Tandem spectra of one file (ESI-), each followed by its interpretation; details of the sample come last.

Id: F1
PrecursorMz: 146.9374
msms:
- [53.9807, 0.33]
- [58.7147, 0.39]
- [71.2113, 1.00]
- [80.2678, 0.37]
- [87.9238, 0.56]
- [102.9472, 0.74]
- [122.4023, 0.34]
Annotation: Reads as inorganic or metal-containing ion. RT = 0.8 min Collision energy 30.

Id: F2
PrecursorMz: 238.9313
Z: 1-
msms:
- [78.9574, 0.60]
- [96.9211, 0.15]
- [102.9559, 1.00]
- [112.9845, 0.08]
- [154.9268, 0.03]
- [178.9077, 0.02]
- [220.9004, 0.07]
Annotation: Reads as inorganic or metal-containing ion. RT = 1.1 min Collision energy 30.

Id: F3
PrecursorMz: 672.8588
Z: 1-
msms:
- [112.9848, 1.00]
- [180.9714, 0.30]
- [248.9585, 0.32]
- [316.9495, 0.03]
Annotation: Reads as inorganic or metal-containing ion. RT = 1.1 min Collision energy 30.

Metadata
Organism or sample type: Homo sapiens
Acquired on: Agilent 6545 QTOF
Sample metadata: extract: 80% methanol; strain: MDA-MB-231; genotype: KDM2B knockdown (shKDM2B); material: breast cancer cells; chromatography: Reversed phase; Agilent InfityLab Poroshell 120 SB-C18 (100 x 2.1mm, 2.7um)
Study: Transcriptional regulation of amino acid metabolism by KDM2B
